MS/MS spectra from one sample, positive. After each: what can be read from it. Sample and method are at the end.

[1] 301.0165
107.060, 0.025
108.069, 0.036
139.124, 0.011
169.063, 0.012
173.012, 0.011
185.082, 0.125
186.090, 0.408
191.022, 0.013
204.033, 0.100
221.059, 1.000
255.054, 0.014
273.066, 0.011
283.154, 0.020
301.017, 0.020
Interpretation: Mass differences fit SO3 to 221.059. Tentative formulas, best first: C10H10ClN4O3S+ 0.34. It comes off at 0.9 min.

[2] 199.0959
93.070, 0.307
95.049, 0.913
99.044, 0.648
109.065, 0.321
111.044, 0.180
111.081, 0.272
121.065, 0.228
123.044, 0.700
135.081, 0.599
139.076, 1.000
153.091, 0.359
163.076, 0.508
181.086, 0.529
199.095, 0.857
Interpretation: Mass differences fit H2O to 181.086, 2 H2O to 163.076, CH2O2 to 153.091, C2H4O2 to 139.076. Small ions: 123.044 C7H7O2+, 121.065 C8H9O+, 111.081 C7H11O+, 111.044 C6H7O2+, 109.065 C7H9O+, 99.044 C5H7O2+, 95.049 C6H7O+, 93.070 C7H9+. It comes off at 0.9 min.

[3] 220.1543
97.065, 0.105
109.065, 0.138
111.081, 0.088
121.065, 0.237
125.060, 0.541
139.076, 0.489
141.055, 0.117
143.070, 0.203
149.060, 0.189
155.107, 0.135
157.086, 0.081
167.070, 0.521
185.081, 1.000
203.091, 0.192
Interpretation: Ion C10H22NO4+, likely [M+NH4]+ of C10H18O4; structure open. It comes off at 0.9 min.

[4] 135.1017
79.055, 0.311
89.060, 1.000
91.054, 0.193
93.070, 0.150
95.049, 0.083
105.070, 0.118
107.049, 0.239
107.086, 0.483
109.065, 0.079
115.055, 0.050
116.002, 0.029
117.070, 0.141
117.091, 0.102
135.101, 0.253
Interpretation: [M+H]+ of C6H14O3; best candidate, uncertain: 2-(2-Ethoxyethoxy)ethanol, CCOCCOCCO. It comes off at 0.9 min.

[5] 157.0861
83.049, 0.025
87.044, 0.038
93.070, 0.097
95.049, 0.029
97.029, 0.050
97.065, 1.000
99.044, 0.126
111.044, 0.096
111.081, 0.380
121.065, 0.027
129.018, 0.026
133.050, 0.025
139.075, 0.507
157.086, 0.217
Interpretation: Ion C8H13O3+, likely [M+H]+ of C8H12O3; structure open. This scan alone may not settle the call. Estimated probability 0.76. It comes off at 1.0 min.
Peaks:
  93.070 = C7H9+ loss of CH2O2 + H2O
  97.029 = C5H5O2+ loss of C3H8O
  97.065 = C6H9O+ loss of C2H4O2
  99.044 = C5H7O2+ loss of C3H6O
  111.044 = C6H7O2+ loss of C2H6O
  111.081 = C7H11O+ loss of CH2O2
  139.075 = C8H11O2+ loss of H2O
  157.086 = C8H13O3+ precursor

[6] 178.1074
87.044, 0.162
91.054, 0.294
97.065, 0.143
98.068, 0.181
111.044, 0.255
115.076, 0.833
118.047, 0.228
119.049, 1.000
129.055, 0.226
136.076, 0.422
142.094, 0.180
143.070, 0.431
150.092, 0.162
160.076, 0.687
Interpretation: Best ion formula, uncertain: C7H16NO4+. It comes off at 1.0 min.

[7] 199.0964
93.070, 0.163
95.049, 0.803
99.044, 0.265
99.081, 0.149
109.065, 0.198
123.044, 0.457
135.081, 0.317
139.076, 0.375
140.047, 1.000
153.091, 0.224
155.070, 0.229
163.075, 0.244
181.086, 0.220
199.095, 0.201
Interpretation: Composition C10H15O4+; not identified further. This scan alone may not settle the call. Estimated probability 0.96. It comes off at 1.0 min.
Peaks:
  93.070 = C7H9+
  95.049 = C6H7O+
  99.044 = C5H7O2+
  99.081 = C6H11O+
  109.065 = C7H9O+ loss of C3H6O3
  123.044 = C7H7O2+ loss of C3H8O2
  139.076 = C8H11O2+ loss of C2H4O2
  140.047 = C7H8O3+•
  153.091 = C9H13O2+ loss of CH2O2
  155.070 = C8H11O3+ loss of C2H4O
  163.075 = C10H11O2+ loss of 2 H2O
  181.086 = C10H13O3+ loss of H2O
  199.095 = C10H15O4+ precursor

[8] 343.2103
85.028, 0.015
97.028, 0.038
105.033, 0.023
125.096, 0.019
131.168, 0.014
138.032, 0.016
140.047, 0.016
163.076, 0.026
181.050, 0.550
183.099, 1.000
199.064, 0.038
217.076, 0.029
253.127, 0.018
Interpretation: Best ion formula, uncertain: C16H32NaO6+. Estimated probability 0.85. It comes off at 1.0 min.
Peaks:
  183.099 = C8H16NaO3+

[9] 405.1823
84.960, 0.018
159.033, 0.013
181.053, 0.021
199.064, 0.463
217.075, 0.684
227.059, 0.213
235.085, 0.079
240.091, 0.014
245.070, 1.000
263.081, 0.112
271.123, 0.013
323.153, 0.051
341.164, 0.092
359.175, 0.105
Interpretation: Tentative formulas, best first: C21H26FN2O5+ 0.45. It comes off at 1.0 min.

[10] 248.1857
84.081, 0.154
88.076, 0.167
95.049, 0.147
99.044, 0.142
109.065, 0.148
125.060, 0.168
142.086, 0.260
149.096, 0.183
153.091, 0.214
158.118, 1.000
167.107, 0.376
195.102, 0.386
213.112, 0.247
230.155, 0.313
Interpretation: Best ion formula, uncertain: C12H26NO4+. This scan alone may not settle the call. Estimated probability 0.86. It comes off at 1.0 min.
Peaks:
  84.081 = C5H10N+
  88.076 = C4H10NO+
  95.049 = C6H7O+
  99.044 = C5H7O2+
  109.065 = C7H9O+
  125.060 = C7H9O2+
  153.091 = C9H13O2+ loss of C3H13NO2
  158.118 = C8H16NO2+ loss of C4H10O2
  167.107 = C10H15O2+ loss of C2H11NO2

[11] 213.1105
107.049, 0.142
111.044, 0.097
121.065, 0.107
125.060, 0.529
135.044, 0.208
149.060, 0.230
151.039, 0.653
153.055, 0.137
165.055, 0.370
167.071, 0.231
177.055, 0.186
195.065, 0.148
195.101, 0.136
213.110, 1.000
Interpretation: Best ion formula, uncertain: C9H18NaO4+. This scan alone may not settle the call. Much of the strong signal is not assigned to this ion. It comes off at 1.1 min.

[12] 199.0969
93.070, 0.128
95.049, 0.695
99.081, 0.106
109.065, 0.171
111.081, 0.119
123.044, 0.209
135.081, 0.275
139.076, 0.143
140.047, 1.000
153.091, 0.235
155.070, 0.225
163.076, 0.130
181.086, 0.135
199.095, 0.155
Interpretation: Ion C10H15O4+, likely [M+H]+ of C10H14O4; structure open. This scan alone may not settle the call. Estimated probability 0.81. It comes off at 1.1 min.
Peaks:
  93.070 = C7H9+
  95.049 = C6H7O+
  99.081 = C6H11O+
  109.065 = C7H9O+ loss of C3H6O3
  111.081 = C7H11O+ loss of C3H4O3
  123.044 = C7H7O2+ loss of C3H8O2
  139.076 = C8H11O2+ loss of C2H4O2
  140.047 = C7H8O3+•
  153.091 = C9H13O2+ loss of CH2O2
  155.070 = C8H11O3+ loss of C2H4O
  163.076 = C10H11O2+ loss of 2 H2O
  181.086 = C10H13O3+ loss of H2O
  199.095 = C10H15O4+ precursor

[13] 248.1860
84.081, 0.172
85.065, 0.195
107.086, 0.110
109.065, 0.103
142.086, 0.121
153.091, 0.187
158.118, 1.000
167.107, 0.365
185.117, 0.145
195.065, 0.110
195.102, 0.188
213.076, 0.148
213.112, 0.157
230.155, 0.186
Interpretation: Best ion formula, uncertain: C12H26NO4+. This scan alone may not settle the call. Estimated probability 0.83. It comes off at 1.2 min.
Peaks:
  85.065 = C5H9O+
  107.086 = C8H11+
  109.065 = C7H9O+
  153.091 = C9H13O2+ loss of C3H13NO2
  158.118 = C8H16NO2+ loss of C4H10O2
  167.107 = C10H15O2+ loss of C2H11NO2
  185.117 = C10H17O3+ loss of C2H9NO

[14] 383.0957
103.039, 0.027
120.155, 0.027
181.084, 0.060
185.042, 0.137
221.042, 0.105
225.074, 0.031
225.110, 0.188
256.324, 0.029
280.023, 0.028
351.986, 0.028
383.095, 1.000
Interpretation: Composition C15H20NaO10+; not identified further. Estimated probability 0.98. It comes off at 1.3 min.
Peaks:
  103.039 = C4H7O3+
  181.084 = C8H14NaO3+
  185.042 = C6H10NaO5+
  221.042 = C9H10NaO5+
  225.074 = C9H14NaO5+
  383.095 = C15H20NaO10+ precursor

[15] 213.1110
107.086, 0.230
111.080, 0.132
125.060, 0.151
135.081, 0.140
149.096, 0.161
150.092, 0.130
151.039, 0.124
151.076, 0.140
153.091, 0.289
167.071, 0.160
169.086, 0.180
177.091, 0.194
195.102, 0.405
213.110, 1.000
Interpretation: Best ion formula, uncertain: C9H18NaO4+. This spectrum alone may not be enough to confirm it. It comes off at 1.3 min.

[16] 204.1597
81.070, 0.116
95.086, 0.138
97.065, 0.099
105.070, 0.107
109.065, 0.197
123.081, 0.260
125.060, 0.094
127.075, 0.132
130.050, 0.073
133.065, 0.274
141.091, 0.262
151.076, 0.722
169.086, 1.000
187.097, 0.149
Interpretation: Ion C10H22NO3+, likely [M+NH4]+ of C10H18O3; structure open. Much of the strong signal is not assigned to this ion. It comes off at 1.3 min.

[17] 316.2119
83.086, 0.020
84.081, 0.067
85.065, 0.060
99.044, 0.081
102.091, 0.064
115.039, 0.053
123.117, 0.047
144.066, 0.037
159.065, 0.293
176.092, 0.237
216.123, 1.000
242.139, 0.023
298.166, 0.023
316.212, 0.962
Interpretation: [M+H]+ of C16H29NO5; best candidate, uncertain: COC(=O)CCC(=O)OCCN1C(C)(C)CC(O)CC1(C)C. Estimated probability 0.66. It comes off at 1.4 min.
Peaks:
  84.081 = C5H10N+
  85.065 = C5H9O+
  99.044 = C5H7O2+
  102.091 = C5H12NO+
  115.039 = C5H7O3+
  123.117 = C9H15+
  159.065 = C7H11O4+
  176.092 = C7H14NO4+
  216.123 = C10H18NO4+
  316.212 = C16H30NO5+ precursor
Structure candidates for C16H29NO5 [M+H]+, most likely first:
  COC(=O)CCC(=O)OCCN1C(C)(C)CC(O)CC1(C)C (66%)
  C=C(CC(=O)OC)OOCCN1C(C)(C)CC(O)CC1(C)C (6%)
  COC(=O)CCC(=O)OCCN1C(C)(C)CCC(O)C1(C)C (3%)
  something else (25%)

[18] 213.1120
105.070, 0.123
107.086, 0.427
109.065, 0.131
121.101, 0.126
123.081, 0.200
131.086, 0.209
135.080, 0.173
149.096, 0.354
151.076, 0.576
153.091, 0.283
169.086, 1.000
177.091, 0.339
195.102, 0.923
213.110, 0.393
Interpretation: Best ion formula, uncertain: C11H17O4+. This scan alone may not settle the call. Estimated probability 0.71. It comes off at 1.4 min.
Peaks:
  105.070 = C8H9+
  107.086 = C8H11+
  109.065 = C7H9O+
  131.086 = C10H11+ loss of CH6O4
  151.076 = C9H11O2+ loss of C2H6O2
  153.091 = C9H13O2+ loss of C2H4O2
  169.086 = C9H13O3+ loss of C2H4O
  177.091 = C11H13O2+ loss of 2 H2O
  195.102 = C11H15O3+ loss of H2O
  213.110 = C11H17O4+ precursor

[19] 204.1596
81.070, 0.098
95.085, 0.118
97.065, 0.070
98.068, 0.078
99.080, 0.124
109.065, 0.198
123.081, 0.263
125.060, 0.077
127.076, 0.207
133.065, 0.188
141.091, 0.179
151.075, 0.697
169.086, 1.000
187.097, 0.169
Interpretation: Ion C10H22NO3+, likely [M+NH4]+ of C10H18O3; structure open. Much of the strong signal is not assigned to this ion. It comes off at 1.4 min.

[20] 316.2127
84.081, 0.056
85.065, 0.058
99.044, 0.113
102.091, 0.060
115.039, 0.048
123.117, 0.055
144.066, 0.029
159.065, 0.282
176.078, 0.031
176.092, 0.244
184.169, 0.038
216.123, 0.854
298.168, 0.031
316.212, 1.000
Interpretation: [M+H]+ of C16H29NO5; best candidate, uncertain: COC(=O)CCC(=O)OCCN1C(C)(C)CC(O)CC1(C)C. Estimated probability 0.65. It comes off at 1.5 min.
Peaks:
  84.081 = C5H10N+
  85.065 = C5H9O+
  99.044 = C5H7O2+
  102.091 = C5H12NO+
  115.039 = C5H7O3+
  123.117 = C9H15+
  159.065 = C7H11O4+
  176.092 = C7H14NO4+
  184.169 = C11H22NO+
  216.123 = C10H18NO4+
  316.212 = C16H30NO5+ precursor
Structure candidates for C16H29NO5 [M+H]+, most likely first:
  COC(=O)CCC(=O)OCCN1C(C)(C)CC(O)CC1(C)C (65%)
  C=C(CC(=O)OC)OOCCN1C(C)(C)CC(O)CC1(C)C (6%)
  COC(=O)CCC(=O)OCCN1C(C)(C)CCC(O)C1(C)C (3%)
  something else (26%)

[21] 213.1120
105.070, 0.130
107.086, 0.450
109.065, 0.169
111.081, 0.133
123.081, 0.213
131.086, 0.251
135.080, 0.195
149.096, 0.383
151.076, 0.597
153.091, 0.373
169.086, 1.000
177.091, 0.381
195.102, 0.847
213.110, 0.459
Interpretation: Best ion formula, uncertain: C11H17O4+. This scan alone may not settle the call. Estimated probability 0.74. It comes off at 1.6 min.
Peaks:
  105.070 = C8H9+
  107.086 = C8H11+
  109.065 = C7H9O+
  111.081 = C7H11O+
  131.086 = C10H11+ loss of CH6O4
  151.076 = C9H11O2+ loss of C2H6O2
  153.091 = C9H13O2+ loss of C2H4O2
  169.086 = C9H13O3+ loss of C2H4O
  177.091 = C11H13O2+ loss of 2 H2O
  195.102 = C11H15O3+ loss of H2O
  213.110 = C11H17O4+ precursor

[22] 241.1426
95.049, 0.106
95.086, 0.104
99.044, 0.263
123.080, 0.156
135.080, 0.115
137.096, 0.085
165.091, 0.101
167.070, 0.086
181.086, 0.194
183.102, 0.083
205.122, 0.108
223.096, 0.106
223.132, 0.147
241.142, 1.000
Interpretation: Mass differences fit H2O to 223.132, 2 H2O to 205.122. Small ions: 137.096 C9H13O+, 99.044 C5H7O2+, 95.086 C7H11+, 95.049 C6H7O+. It comes off at 1.6 min.

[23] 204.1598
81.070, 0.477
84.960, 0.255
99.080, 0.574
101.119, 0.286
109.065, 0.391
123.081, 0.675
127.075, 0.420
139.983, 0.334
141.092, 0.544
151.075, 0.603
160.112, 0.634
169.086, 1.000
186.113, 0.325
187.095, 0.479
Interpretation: Best ion formula, uncertain: C10H22NO3+. It comes off at 1.6 min.

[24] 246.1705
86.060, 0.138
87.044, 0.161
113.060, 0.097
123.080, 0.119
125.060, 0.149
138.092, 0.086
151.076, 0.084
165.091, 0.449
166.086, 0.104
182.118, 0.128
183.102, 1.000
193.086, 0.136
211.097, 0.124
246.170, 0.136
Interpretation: Ion C12H24NO4+, likely [M+NH4]+ of C12H20O4; structure open. Estimated probability 0.84. It comes off at 1.7 min.
Peaks:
  87.044 = C4H7O2+
  113.060 = C6H9O2+
  125.060 = C7H9O2+
  151.076 = C9H11O2+ loss of C3H13NO2
  165.091 = C10H13O2+ loss of C2H11NO2
  166.086 = C9H12NO2+ loss of C3H12O2
  182.118 = C10H16NO2+ loss of C2H8O2
  183.102 = C10H15O3+ loss of C2H9NO
  246.170 = C12H24NO4+ precursor

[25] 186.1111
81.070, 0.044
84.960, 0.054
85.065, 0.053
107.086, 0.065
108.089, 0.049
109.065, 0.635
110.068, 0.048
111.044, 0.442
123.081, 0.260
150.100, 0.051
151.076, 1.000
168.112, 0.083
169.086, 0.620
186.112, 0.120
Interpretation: Small ions: 111.044 C6H7O2+, 109.065 C7H9O+, 107.086 C8H11+, 85.065 C5H9O+. It comes off at 1.7 min.

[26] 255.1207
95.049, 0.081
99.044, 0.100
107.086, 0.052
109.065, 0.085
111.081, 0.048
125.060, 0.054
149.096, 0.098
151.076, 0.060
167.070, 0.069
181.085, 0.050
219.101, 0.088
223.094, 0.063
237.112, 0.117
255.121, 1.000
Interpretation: Ion C11H20NaO5+, likely [M+Na]+ of C11H20O5; structure open. This scan alone may not settle the call. Estimated probability 0.80. It comes off at 1.8 min.
Peaks:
  95.049 = C6H7O+
  99.044 = C5H7O2+
  107.086 = C8H11+
  109.065 = C7H9O+
  111.081 = C7H11O+
  125.060 = C7H9O2+
  151.076 = C9H11O2+
  167.070 = C9H11O3+ loss of C2H9NaO2
  223.094 = C10H16NaO4+ loss of CH4O
  255.121 = C11H20NaO5+ precursor

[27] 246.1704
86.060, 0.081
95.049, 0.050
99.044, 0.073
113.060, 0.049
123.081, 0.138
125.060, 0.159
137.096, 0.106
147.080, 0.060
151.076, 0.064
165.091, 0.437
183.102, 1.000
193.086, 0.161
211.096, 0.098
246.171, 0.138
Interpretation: Ion C12H24NO4+, likely [M+NH4]+ of C12H20O4; structure open. Estimated probability 0.90. It comes off at 1.9 min.
Peaks:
  95.049 = C6H7O+
  99.044 = C5H7O2+
  113.060 = C6H9O2+
  125.060 = C7H9O2+
  137.096 = C9H13O+
  147.080 = C10H11O+ loss of C2H13NO3
  151.076 = C9H11O2+ loss of C3H13NO2
  165.091 = C10H13O2+ loss of C2H11NO2
  183.102 = C10H15O3+ loss of C2H9NO
  246.171 = C12H24NO4+ precursor

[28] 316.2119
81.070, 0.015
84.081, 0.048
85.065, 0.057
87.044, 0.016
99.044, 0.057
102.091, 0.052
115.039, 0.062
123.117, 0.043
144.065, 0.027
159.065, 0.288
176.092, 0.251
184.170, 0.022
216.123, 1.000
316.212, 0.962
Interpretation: [M+H]+ of C16H29NO5; best candidate, uncertain: COC(=O)CCC(=O)OCCN1C(C)(C)CC(O)CC1(C)C. Estimated probability 0.66. It comes off at 1.9 min.
Peaks:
  84.081 = C5H10N+
  85.065 = C5H9O+
  99.044 = C5H7O2+
  102.091 = C5H12NO+
  115.039 = C5H7O3+
  123.117 = C9H15+
  159.065 = C7H11O4+
  176.092 = C7H14NO4+
  216.123 = C10H18NO4+
  316.212 = C16H30NO5+ precursor
Structure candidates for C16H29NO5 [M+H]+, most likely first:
  COC(=O)CCC(=O)OCCN1C(C)(C)CC(O)CC1(C)C (66%)
  C=C(CC(=O)OC)OOCCN1C(C)(C)CC(O)CC1(C)C (6%)
  COC(=O)CCC(=O)OCCN1C(C)(C)CCC(O)C1(C)C (3%)
  something else (25%)

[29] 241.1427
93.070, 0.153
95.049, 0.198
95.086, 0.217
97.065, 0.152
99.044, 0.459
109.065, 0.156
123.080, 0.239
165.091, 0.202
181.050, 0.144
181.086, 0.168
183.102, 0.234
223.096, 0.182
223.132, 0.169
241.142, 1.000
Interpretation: Mass differences fit H2O to 223.132, C6H10O4 to 95.086. Small ions: 109.065 C7H9O+, 99.044 C5H7O2+, 97.065 C6H9O+, 95.086 C7H11+, 95.049 C6H7O+, 93.070 C7H9+. It comes off at 1.9 min.

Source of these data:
MS platform: Q Exactive
Run type: blank
Title: Homechem LCMS data
